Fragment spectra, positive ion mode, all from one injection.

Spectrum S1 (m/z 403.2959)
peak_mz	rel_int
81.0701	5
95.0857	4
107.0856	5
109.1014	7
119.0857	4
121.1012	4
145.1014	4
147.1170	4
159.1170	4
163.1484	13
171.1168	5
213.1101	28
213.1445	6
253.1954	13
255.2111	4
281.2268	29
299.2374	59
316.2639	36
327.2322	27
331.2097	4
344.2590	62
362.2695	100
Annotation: Ion formula probably C24H39N2O3+. Confidence 0.77. Observed at 6.8 min.
Peaks: 362.2695: C22H36NO3+ loss of C2H3N; 344.2590: C22H34NO2+ loss of C2H5NO; 327.2322: C22H31O2+ loss of C2H8N2O; 316.2639: C21H34NO+ loss of C3H5NO2; 299.2374: C21H31O+; 281.2268: C21H29+; 255.2111: C19H27+; 253.1954: C19H25+; 171.1168: C13H15+; 163.1484: C12H19+; 147.1170: C11H15+; 109.1014: C8H13+; 107.0856: C8H11+; 95.0857: C7H11+; 81.0701: C6H9+

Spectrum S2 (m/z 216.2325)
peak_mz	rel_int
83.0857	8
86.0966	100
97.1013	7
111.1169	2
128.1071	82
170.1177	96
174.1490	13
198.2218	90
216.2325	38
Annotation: Ion C13H30NO+, likely [M+H]+ of C13H29NO; structure open. Confidence 0.88. Observed at 6.9 min.
Peaks: 216.2325: precursor; 198.2218: C13H28N+ loss of H2O; 97.1013: C7H13+; 86.0966: C5H12N+; 83.0857: C6H11+

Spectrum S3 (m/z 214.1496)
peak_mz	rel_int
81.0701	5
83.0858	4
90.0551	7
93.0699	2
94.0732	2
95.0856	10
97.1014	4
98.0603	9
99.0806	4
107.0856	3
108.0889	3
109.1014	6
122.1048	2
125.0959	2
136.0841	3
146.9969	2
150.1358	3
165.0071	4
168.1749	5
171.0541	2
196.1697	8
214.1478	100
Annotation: By mass alone: 168.1749 C11H22N+. Formula: undetermined. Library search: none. Observed at 6.9 min.

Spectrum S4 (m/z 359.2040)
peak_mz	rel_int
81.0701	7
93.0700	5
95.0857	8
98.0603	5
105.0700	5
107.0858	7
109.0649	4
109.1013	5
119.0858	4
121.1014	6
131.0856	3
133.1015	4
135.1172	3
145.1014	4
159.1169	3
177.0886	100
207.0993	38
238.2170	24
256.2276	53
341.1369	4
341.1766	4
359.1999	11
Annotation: Ion formula C14H27N6O5+; adduct and structure open. A better scan would help confirm this. Observed at 7.0 min.

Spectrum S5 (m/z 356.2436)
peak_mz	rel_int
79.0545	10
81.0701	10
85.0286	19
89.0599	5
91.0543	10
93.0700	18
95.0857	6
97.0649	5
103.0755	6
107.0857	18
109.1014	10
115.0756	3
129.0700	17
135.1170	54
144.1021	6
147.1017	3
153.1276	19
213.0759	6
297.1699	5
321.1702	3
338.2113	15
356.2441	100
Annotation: Ion C19H34NO5+, likely [M+H]+ of C19H33NO5; structure open. Confidence 0.75. Observed at 7.3 min.
Peaks: 356.2441: precursor; 297.1699: C16H25O5+ loss of C3H9N; 213.0759: C10H13O5+; 153.1276: C10H17O+; 147.1017: C7H15O3+; 144.1021: C7H14NO2+; 135.1170: C10H15+; 129.0700: C10H9+; 115.0756: C6H11O2+; 109.1014: C8H13+; 107.0857: C8H11+; 103.0755: C5H11O2+; 97.0649: C6H9O+; 95.0857: C7H11+; 93.0700: C7H9+; 91.0543: C7H7+; 85.0286: C4H5O2+; 81.0701: C6H9+; 79.0545: C6H7+

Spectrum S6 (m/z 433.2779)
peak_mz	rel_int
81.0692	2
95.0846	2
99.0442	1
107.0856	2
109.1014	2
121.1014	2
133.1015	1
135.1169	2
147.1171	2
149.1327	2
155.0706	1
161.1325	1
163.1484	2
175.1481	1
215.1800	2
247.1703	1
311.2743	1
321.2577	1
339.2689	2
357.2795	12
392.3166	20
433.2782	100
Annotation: Ion formula probably C20H42NaO8+. Another ion of the same compound would help confirm this. Observed at 7.5 min.

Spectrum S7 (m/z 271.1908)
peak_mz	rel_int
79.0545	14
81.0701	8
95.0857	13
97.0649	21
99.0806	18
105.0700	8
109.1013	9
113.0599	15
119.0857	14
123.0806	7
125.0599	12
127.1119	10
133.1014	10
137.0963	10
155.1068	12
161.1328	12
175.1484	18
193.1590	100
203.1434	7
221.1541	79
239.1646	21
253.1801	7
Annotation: Tentatively the lipid FA 14:2;O2 methyl ester (C15H26O4, [M+H]+). Confidence 0.51. Observed at 7.5 min.
Peaks: 253.1801: C15H25O3+ loss of H2O; 239.1646: C14H23O3+ loss of CH4O; 221.1541: C14H21O2+ loss of CH6O2; 203.1434: C14H19O+ loss of CH8O3; 193.1590: C13H21O+ loss of C2H6O3; 175.1484: C13H19+ loss of C2H8O4; 161.1328: C12H17+; 155.1068: C9H15O2+; 137.0963: C9H13O+; 127.1119: C8H15O+; 125.0599: C7H9O2+; 123.0806: C8H11O+; 119.0857: C9H11+; 113.0599: C6H9O2+; 109.1013: C8H13+; 105.0700: C8H9+; 99.0806: C6H11O+; 97.0649: C6H9O+; 95.0857: C7H11+; 81.0701: C6H9+; 79.0545: C6H7+

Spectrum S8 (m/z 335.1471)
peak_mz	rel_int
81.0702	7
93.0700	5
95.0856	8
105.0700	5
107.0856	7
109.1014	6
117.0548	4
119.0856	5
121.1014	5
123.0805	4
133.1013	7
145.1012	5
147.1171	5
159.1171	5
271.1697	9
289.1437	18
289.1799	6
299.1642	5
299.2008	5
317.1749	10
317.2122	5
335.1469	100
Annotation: Ion formula probably C16H24NaO6+. Another ion of the same compound would help confirm this. Confidence 0.87. Observed at 7.6 min.
Peaks: 335.1469: precursor; 159.1171: C12H15+; 147.1171: C11H15+; 145.1012: C11H13+; 123.0805: C8H11O+; 121.1014: C9H13+; 119.0856: C9H11+; 117.0548: C5H9O3+; 109.1014: C8H13+; 107.0856: C8H11+; 105.0700: C8H9+; 95.0856: C7H11+; 93.0700: C7H9+; 81.0702: C6H9+

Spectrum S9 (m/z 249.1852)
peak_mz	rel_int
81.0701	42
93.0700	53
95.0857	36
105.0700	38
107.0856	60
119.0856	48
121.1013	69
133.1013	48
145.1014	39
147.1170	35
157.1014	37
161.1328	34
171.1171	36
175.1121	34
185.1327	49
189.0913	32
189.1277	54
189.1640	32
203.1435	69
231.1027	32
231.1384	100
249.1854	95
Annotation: Ion formula C16H25O2+; adduct and structure open. Confidence 1.00. Observed at 7.7 min.
Peaks: 249.1854: precursor; 203.1435: C14H19O+ loss of C2H6O; 189.1640: C14H21+ loss of C2H4O2; 189.1277: C13H17O+ loss of C3H8O; 185.1327: C14H17+ loss of C2H8O2; 175.1121: C12H15O+ loss of C4H10O; 171.1171: C13H15+ loss of C3H10O2; 161.1328: C12H17+ loss of C4H8O2; 147.1170: C11H15+; 145.1014: C11H13+; 121.1013: C9H13+; 119.0856: C9H11+; 107.0856: C8H11+; 105.0700: C8H9+; 95.0857: C7H11+; 93.0700: C7H9+; 81.0701: C6H9+

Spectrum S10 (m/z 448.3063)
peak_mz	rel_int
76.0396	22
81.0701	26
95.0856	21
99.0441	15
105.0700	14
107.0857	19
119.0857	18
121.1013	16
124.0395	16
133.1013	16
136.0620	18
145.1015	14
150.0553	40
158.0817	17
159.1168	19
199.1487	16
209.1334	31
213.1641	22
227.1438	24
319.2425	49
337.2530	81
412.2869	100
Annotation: Tentatively glycocholic acid, CC(CCC(=O)NCC(=O)O)C1CCC2C3C(O)CC4CC(O)CCC4(C)C3CC(O)C12C (C26H43NO6, [M+H-H2O]+). Confidence 0.60. Observed at 7.7 min.
Possible structures for C26H43NO6 [M+H-H2O]+ (probability): glycocholic acid, CC(CCC(=O)NCC(=O)O)C1CCC2C3C(O)CC4CC(O)CCC4(C)C3CC(O)C12C (60%); CC(CCC(=O)NCC(=O)O)C1CCC2C3(O)CCC4CC(O)CCC4(C)C3CC(O)C12C (5%); other (35%)
Peaks: 337.2530: C24H33O+; 319.2425: C24H31+; 227.1438: C16H19O+; 213.1641: C16H21+; 209.1334: C16H17+; 199.1487: C15H19+; 159.1168: C12H15+; 158.0817: C7H12NO3+; 150.0553: C8H8NO2+; 145.1015: C11H13+; 124.0395: C6H6NO2+; 121.1013: C9H13+; 119.0857: C9H11+; 107.0857: C8H11+; 105.0700: C8H9+; 99.0441: C5H7O2+; 95.0856: C7H11+; 81.0701: C6H9+; 76.0396: C2H6NO2+

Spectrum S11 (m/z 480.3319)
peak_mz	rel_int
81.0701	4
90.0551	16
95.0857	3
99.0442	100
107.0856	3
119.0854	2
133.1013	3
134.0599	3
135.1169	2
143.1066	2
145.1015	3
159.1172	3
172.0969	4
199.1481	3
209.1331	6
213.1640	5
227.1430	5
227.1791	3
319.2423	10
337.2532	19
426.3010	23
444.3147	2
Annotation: Likely Ala-CA, CC(NC(=O)CCC(C)C1CCC2C3C(O)CC4CC(O)CCC4(C)C3CC(O)C12C)C(=O)O or a close isomer (C27H45NO6, [M+H]+). Confidence 0.88. Observed at 8.4 min.
Possible structures for C27H45NO6 [M+H]+ (probability): Ala-CA, CC(NC(=O)CCC(C)C1CCC2C3C(O)CC4CC(O)CCC4(C)C3CC(O)C12C)C(=O)O (17%); CC(CCC(=O)NCCC(=O)O)C1CCC2C3C(O)CC4CC(O)CCC4(C)C3CC(O)C12C (3%); other (80%)
Peaks: 426.3010: C27H40NO3+ loss of 3 H2O; 337.2532: C24H33O+; 319.2423: C24H31+; 227.1430: C16H19O+; 213.1640: C16H21+; 209.1331: C16H17+; 172.0969: C8H14NO3+; 99.0442: C5H7O2+; 90.0551: C3H8NO2+; 81.0701: C6H9+

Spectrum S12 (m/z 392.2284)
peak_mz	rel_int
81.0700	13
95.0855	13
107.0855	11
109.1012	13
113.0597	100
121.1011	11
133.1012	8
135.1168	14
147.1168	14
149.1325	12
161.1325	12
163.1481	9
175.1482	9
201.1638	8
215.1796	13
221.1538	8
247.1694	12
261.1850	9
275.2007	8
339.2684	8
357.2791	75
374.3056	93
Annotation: Tentatively C=C(C)C(=O)OCCOCCOCCOCCOCCOC(=O)C(=C)C (C18H30O8, [M+NH4]+). A better scan would help confirm this. Confidence 0.66. Observed at 8.6 min.
Possible structures for C18H30O8 [M+NH4]+ (probability): C=C(C)C(=O)OCCOCCOCCOCCOCCOC(=O)C(=C)C (66%); other (34%)
Peaks: 261.1850: C17H25O2+; 247.1694: C16H23O2+; 215.1796: C16H23+; 201.1638: C15H21+; 175.1482: C13H19+; 163.1481: C12H19+; 161.1325: C12H17+; 149.1325: C11H17+; 147.1168: C11H15+; 135.1168: C10H15+; 121.1011: C9H13+; 113.0597: C6H9O2+; 109.1012: C8H13+; 107.0855: C8H11+; 95.0855: C7H11+; 81.0700: C6H9+

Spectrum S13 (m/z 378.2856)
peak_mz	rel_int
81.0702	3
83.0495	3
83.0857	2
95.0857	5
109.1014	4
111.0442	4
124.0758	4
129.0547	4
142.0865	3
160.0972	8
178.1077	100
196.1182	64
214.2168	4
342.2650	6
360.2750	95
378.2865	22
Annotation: Tentatively CCCCCCCCCCCC(=O)N(C)CC(O)C(O)C(O)C(O)CO or a related isomer (C19H39NO6, [M+H]+). Confidence 0.50. Observed at 9.0 min.
Possible structures for C19H39NO6 [M+H]+ (probability): CCCCCCCCCCCC(=O)N(C)CC(O)C(O)C(O)C(O)CO (41%); other (59%)
Peaks: 378.2865: precursor; 360.2750: C19H38NO5+ loss of H2O; 342.2650: C19H36NO4+ loss of 2 H2O; 196.1182: C7H18NO5+; 178.1077: C7H16NO4+; 160.0972: C7H14NO3+; 124.0758: C7H10NO+; 95.0857: C7H11+

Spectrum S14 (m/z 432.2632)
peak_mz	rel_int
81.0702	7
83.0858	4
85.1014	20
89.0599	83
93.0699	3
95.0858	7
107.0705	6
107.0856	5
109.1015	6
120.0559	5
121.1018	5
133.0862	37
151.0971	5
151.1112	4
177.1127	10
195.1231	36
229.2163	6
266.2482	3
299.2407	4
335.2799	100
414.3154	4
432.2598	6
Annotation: Tentatively CCCCCCCCCCOCCOCCOCCOCCOS(=O)(=O)O or a related isomer (C18H38O8S, [M+NH4]+). Confidence 0.62. Observed at 9.2 min.
Possible structures for C18H38O8S [M+NH4]+ (probability): CCCCCCCCCCOCCOCCOCCOCCOS(=O)(=O)O (62%); other (38%)
Peaks: 432.2598: precursor; 335.2799: C18H39O5+ loss of H3NO3S; 229.2163: C14H29O2+; 195.1231: C8H19O5+; 177.1127: C8H17O4+; 151.1112: C10H15O+; 151.0971: C6H15O4+; 121.1018: C9H13+; 109.1015: C8H13+; 107.0856: C8H11+; 107.0705: C4H11O3+; 95.0858: C7H11+; 89.0599: C4H9O2+; 85.1014: C6H13+; 81.0702: C6H9+

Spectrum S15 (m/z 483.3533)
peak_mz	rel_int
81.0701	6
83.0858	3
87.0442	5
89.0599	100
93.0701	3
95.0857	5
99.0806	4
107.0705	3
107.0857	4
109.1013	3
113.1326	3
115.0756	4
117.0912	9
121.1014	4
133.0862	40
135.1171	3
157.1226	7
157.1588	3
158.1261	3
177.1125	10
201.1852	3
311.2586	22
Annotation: Ion formula probably C24H51O9+. Confidence 0.63. Observed at 9.6 min.
Possible structures for C24H50O9 [M+H]+ (probability): CCCCCCCCOCCOCCOCCOCCOCCOCCOCCOCCO (20%); other (80%)
Peaks: 177.1125: C8H17O4+; 157.1226: C9H17O2+; 117.0912: C6H13O2+; 95.0857: C7H11+; 89.0599: C4H9O2+; 87.0442: C4H7O2+; 81.0701: C6H9+

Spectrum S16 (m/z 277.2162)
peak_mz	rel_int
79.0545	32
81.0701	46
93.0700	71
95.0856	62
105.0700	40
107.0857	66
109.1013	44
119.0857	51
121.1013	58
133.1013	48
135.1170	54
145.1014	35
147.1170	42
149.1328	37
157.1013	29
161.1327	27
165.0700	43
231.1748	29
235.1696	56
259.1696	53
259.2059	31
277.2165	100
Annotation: Ion formula C18H29O2+; adduct and structure open. A better scan would help confirm this. Confidence 0.95. Observed at 9.8 min.
Peaks: 277.2165: precursor; 259.2059: C18H27O+ loss of H2O; 235.1696: C15H23O2+ loss of C3H6; 231.1748: C16H23O+ loss of C2H6O; 161.1327: C12H17+; 149.1328: C11H17+; 147.1170: C11H15+; 145.1014: C11H13+; 135.1170: C10H15+; 121.1013: C9H13+; 119.0857: C9H11+; 109.1013: C8H13+; 107.0857: C8H11+; 105.0700: C8H9+; 95.0856: C7H11+; 93.0700: C7H9+; 81.0701: C6H9+; 79.0545: C6H7+

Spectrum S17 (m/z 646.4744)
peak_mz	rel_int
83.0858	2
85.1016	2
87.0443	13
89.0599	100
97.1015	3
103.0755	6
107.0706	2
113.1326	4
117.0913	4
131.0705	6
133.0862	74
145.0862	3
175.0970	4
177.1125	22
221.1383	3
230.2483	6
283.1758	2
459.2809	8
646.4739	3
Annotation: Tentatively CCCCCCCCCOCCOCCOCCOCCOCCOCCOCCOCCOCCOCCOCCO (C31H64O12, [M+NH4]+). Confidence 0.66. Observed at 9.9 min.
Possible structures for C31H64O12 [M+NH4]+ (probability): CCCCCCCCCOCCOCCOCCOCCOCCOCCOCCOCCOCCOCCOCCO (66%); other (34%)
Peaks: 646.4739: precursor; 459.2809: C20H43O11+; 230.2483: C14H32NO+; 177.1125: C8H17O4+; 131.0705: C6H11O3+; 117.0913: C6H13O2+; 113.1326: C8H17+; 103.0755: C5H11O2+; 89.0599: C4H9O2+; 87.0443: C4H7O2+

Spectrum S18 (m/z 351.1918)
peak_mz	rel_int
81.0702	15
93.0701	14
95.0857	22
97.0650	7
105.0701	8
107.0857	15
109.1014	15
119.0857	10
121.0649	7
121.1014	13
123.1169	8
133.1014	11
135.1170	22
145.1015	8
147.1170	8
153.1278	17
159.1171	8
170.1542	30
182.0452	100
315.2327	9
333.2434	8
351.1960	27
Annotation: Ion C18H27N2O5+, likely [M+H]+ of C18H26N2O5; structure open. Confidence 0.84. Observed at 9.9 min.
Possible structures for C18H26N2O5 [M+H]+ (probability): COc1cc(CNC(=O)CCCCC=CC(C)C)cc([N+](=O)[O-])c1O (in silico) (10%); other (90%)
Peaks: 351.1960: precursor; 182.0452: C8H8NO4+; 170.1542: C10H20NO+; 159.1171: C12H15+; 153.1278: C10H17O+; 147.1170: C11H15+; 145.1015: C11H13+; 135.1170: C10H15+; 123.1169: C9H15+; 121.1014: C9H13+; 121.0649: C8H9O+; 119.0857: C9H11+; 109.1014: C8H13+; 107.0857: C8H11+; 105.0701: C8H9+; 97.0650: C6H9O+; 95.0857: C7H11+; 93.0701: C7H9+; 81.0702: C6H9+

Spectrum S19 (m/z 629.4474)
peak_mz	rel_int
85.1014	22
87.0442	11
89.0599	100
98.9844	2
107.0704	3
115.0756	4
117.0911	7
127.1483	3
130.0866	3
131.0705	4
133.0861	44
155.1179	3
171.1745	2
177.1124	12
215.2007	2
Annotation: Tentatively CCCCCCCCCOCCOCCOCCOCCOCCOCCOCCOCCOCCOCCOCCO or a related isomer (C31H64O12, [M+H]+). Confidence 0.51. Observed at 10.0 min.
Possible structures for C31H64O12 [M+H]+ (probability): CCCCCCCCCOCCOCCOCCOCCOCCOCCOCCOCCOCCOCCOCCO (38%); other (62%)
Peaks: 177.1124: C8H17O4+; 117.0911: C6H13O2+; 89.0599: C4H9O2+; 87.0442: C4H7O2+; 85.1014: C6H13+

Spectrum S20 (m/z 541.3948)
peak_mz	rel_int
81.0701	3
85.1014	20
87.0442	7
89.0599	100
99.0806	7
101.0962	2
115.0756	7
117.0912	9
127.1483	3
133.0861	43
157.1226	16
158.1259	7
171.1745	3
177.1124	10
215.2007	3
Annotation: Tentatively CCCCCCCCCOCCOCCOCCOCCOCCOCCOCCOCCOCCO or a related isomer (C27H56O10, [M+H]+). Confidence 0.52. Observed at 10.0 min.
Possible structures for C27H56O10 [M+H]+ (probability): CCCCCCCCCOCCOCCOCCOCCOCCOCCOCCOCCOCCO (41%); other (59%)
Peaks: 177.1124: C8H17O4+; 157.1226: C9H17O2+; 117.0912: C6H13O2+; 115.0756: C6H11O2+; 99.0806: C6H11O+; 89.0599: C4H9O2+; 87.0442: C4H7O2+; 85.1014: C6H13+

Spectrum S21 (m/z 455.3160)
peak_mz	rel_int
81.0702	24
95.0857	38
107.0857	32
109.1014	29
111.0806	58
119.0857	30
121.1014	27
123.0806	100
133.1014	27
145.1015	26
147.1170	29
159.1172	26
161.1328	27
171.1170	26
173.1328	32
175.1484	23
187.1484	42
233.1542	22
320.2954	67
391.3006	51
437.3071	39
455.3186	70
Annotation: Ion C29H43O4+, likely [M+H]+ of C29H42O4; structure open. Confidence 0.72. Observed at 10.1 min.
Peaks: 455.3186: precursor; 391.3006: C28H39O+ loss of CH2O2 + H2O; 233.1542: C15H21O2+; 187.1484: C14H19+; 175.1484: C13H19+; 173.1328: C13H17+; 171.1170: C13H15+; 161.1328: C12H17+; 159.1172: C12H15+; 147.1170: C11H15+; 145.1015: C11H13+; 123.0806: C8H11O+; 121.1014: C9H13+; 119.0857: C9H11+; 111.0806: C7H11O+; 109.1014: C8H13+; 107.0857: C8H11+; 95.0857: C7H11+; 81.0702: C6H9+

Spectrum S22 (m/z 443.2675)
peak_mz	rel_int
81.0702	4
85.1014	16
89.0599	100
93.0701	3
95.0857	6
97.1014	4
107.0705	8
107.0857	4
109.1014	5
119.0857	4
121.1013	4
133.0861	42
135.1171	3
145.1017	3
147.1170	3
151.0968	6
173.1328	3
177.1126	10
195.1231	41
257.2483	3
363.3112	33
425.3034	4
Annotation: Ion formula probably C20H43O8S+. Confidence 0.59. Observed at 10.1 min.
Possible structures for C20H42O8S [M+H]+ (probability): CCCCCCCCCCCCOCCOCCOCCOCCOS(=O)(=O)O (38%); other (62%)
Peaks: 363.3112: C20H43O5+ loss of SO3; 195.1231: C8H19O5+; 177.1126: C8H17O4+; 151.0968: C6H15O4+; 109.1014: C8H13+; 107.0705: C4H11O3+; 95.0857: C7H11+; 89.0599: C4H9O2+; 85.1014: C6H13+; 81.0702: C6H9+

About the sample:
Source given for the study: environmental samples
Instrument: Q Exactive
Study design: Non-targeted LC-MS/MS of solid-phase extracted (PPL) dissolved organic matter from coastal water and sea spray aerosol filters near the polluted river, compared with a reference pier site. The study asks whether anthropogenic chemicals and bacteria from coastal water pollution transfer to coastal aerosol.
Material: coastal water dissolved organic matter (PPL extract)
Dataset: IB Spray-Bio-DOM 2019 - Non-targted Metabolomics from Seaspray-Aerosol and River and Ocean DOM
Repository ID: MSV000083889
